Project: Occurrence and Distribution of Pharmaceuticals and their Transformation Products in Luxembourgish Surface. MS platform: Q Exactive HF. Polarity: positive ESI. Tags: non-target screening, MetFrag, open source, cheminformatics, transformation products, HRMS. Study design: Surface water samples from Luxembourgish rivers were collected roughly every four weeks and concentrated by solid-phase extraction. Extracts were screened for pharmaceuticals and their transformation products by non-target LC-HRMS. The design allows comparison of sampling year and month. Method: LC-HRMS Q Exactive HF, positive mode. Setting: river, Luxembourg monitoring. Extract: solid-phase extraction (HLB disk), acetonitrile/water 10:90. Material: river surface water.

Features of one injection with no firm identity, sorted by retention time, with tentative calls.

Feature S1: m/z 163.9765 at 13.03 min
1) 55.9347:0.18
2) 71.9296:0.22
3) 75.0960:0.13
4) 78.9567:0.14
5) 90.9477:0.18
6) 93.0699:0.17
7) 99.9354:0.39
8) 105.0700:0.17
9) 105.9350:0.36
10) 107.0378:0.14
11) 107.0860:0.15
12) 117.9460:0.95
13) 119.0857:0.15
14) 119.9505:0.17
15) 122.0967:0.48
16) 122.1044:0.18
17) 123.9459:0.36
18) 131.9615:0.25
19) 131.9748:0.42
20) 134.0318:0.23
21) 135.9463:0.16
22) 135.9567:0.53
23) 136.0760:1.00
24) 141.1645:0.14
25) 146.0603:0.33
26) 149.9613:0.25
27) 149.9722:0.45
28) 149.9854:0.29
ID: Likely inorganic or metal-containing ion.

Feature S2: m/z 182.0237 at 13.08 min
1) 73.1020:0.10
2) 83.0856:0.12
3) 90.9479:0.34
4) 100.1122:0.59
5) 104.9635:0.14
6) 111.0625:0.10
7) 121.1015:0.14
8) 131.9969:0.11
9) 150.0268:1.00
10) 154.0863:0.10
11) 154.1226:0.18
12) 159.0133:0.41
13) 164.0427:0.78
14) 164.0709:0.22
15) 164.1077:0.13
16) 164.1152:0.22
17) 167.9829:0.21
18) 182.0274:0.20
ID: Probably not a sample metabolite as such: iron adduct ion, FeC4H14O4+. A better scan would help confirm this.

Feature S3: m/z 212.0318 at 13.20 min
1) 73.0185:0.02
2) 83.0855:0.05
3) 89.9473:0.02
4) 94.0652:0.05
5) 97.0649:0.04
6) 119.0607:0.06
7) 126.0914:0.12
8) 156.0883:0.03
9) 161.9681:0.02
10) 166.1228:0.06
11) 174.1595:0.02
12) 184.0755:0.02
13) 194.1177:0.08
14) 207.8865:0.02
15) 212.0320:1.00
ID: No confident formula. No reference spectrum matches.

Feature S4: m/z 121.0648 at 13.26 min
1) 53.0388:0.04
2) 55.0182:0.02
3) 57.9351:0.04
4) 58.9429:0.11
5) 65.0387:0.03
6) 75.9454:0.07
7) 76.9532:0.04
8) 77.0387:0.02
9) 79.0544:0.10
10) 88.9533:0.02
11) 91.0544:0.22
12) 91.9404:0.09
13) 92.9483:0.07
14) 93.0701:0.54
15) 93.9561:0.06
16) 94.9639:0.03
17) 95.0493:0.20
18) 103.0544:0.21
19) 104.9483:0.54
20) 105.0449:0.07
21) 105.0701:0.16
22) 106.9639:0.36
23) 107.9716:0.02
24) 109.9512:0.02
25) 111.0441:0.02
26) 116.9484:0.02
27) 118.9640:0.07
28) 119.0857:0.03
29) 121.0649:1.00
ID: Composition C8H9O+; not identified further.

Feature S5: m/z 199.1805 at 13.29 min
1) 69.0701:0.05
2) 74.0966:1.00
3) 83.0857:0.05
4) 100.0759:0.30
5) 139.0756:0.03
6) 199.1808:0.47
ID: [M+H]+ of C11H22N2O; a weak lead is 3-cyclohexyl-1,1-diethylurea, CCN(CC)C(=O)NC1CCCCC1 or something close to it.
Chance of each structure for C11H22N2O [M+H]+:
  3-cyclohexyl-1,1-diethylurea, CCN(CC)C(=O)NC1CCCCC1 (0.28)
  not listed (0.72)
Peak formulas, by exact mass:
  199.1808 = C11H23N2O+ (precursor)
  100.0759 = C5H10NO+ (loss of C6H13N)
  83.0857 = C6H11+ (loss of C5H12N2O)
  74.0966 = C4H12N+ (loss of C7H11NO)
  69.0701 = C5H9+ (loss of C6H14N2O)

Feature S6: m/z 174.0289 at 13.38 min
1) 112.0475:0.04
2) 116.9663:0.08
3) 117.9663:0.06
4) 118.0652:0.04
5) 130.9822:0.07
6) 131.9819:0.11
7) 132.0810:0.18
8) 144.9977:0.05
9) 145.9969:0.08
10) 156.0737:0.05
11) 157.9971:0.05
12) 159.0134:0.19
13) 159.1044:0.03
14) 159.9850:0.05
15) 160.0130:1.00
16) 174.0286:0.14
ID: Losses from the precursor: C3H6 to 131.9819. No confident formula. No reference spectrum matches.

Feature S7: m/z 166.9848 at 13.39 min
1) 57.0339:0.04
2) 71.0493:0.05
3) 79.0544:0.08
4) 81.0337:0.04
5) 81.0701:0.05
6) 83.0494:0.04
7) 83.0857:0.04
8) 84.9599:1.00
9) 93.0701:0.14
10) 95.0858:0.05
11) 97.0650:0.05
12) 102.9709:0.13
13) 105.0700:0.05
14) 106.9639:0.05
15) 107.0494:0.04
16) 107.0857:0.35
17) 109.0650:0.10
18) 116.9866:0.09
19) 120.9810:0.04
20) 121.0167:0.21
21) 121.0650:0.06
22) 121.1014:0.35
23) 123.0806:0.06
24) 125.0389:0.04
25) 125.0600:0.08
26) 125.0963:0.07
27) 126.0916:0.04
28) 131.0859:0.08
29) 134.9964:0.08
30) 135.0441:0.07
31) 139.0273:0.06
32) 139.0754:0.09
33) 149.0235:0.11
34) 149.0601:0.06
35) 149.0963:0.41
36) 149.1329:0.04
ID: No confident formula. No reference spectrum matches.

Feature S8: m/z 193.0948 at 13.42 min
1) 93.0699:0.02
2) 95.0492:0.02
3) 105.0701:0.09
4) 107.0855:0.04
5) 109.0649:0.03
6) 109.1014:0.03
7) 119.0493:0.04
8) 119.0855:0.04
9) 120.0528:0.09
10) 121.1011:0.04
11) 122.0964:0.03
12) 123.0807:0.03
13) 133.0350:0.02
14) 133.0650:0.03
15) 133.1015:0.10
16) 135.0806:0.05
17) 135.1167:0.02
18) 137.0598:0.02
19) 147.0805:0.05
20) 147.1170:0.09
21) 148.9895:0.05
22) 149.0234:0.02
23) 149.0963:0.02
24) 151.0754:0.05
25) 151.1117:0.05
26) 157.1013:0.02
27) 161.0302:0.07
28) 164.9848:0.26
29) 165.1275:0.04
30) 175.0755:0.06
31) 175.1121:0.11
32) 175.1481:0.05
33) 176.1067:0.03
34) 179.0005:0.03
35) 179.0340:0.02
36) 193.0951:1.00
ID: By mass alone: 123.0807 C8H11O+, 122.0964 C8H12N+, 109.0649 C7H9O+, 93.0699 C7H9+. No confident formula. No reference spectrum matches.

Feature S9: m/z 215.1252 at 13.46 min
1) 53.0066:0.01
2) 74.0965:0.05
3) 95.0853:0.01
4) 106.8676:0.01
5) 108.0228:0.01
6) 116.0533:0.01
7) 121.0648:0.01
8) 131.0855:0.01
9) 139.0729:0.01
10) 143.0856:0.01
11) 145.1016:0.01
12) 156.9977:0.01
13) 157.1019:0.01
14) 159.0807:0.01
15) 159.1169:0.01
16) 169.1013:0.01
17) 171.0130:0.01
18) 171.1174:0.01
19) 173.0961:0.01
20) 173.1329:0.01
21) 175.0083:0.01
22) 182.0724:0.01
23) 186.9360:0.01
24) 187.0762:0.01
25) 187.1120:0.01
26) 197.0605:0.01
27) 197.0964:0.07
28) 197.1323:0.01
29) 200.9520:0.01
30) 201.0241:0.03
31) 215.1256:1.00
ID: By mass alone: 74.0965 C4H12N+. No confident formula. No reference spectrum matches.

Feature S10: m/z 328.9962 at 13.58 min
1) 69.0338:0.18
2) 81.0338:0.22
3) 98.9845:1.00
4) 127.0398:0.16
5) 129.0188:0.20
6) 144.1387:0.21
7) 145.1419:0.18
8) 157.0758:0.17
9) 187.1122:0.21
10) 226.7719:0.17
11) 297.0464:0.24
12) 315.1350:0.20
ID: By mass alone: 129.0188 C5H5O4+, 127.0398 C6H7O3+, 81.0338 C5H5O+, 69.0338 C4H5O+. No confident formula. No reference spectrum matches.

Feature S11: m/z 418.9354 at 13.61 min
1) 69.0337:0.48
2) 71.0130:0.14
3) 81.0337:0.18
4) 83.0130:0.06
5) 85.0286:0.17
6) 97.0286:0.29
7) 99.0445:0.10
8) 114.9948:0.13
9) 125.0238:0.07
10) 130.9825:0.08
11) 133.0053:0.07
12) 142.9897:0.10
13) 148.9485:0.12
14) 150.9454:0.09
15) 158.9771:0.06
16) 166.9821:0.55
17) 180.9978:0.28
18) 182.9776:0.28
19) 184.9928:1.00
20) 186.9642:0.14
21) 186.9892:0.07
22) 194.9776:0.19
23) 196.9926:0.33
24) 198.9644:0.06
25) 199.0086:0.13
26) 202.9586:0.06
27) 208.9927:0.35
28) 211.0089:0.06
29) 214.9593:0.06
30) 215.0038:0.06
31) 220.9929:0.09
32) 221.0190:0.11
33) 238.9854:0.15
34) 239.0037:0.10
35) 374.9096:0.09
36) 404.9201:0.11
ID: By mass alone: 125.0238 C6H5O3+, 99.0445 C5H7O2+, 97.0286 C5H5O2+, 85.0286 C4H5O2+, 83.0130 C4H3O2+, 81.0337 C5H5O+, 71.0130 C3H3O2+, 69.0337 C4H5O+. No confident formula. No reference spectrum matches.

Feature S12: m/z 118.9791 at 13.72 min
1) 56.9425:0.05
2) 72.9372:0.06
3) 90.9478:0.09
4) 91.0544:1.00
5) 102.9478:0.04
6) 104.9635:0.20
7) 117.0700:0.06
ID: No confident formula. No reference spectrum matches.

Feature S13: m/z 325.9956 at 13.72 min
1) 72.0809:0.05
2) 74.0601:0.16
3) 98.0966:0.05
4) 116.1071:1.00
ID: Composition C8H15Cl3NO6+; not identified further. A better scan would help confirm this.

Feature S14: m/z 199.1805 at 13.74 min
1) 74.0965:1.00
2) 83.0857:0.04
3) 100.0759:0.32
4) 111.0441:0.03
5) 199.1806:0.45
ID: [M+H]+ of C11H22N2O; a weak lead is 3-cyclohexyl-1,1-diethylurea, CCN(CC)C(=O)NC1CCCCC1 or something close to it.
Chance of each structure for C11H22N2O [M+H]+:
  3-cyclohexyl-1,1-diethylurea, CCN(CC)C(=O)NC1CCCCC1 (0.28)
  not listed (0.72)
Peak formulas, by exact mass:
  199.1806 = C11H23N2O+ (precursor)
  100.0759 = C5H10NO+ (loss of C6H13N)
  74.0965 = C4H12N+ (loss of C7H11NO)

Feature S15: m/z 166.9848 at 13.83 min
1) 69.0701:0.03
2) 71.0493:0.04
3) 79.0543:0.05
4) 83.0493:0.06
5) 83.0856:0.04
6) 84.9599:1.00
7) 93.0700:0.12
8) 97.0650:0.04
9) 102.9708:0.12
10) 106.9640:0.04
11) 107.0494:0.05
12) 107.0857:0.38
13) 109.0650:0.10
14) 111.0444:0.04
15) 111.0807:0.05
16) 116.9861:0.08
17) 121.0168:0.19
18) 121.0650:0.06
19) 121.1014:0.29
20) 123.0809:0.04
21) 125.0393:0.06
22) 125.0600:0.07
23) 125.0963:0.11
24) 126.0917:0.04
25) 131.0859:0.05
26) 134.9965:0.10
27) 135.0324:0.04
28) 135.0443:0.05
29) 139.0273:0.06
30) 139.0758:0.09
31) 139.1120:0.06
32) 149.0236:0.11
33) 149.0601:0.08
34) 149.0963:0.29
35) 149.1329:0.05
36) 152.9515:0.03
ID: No confident formula. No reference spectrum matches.
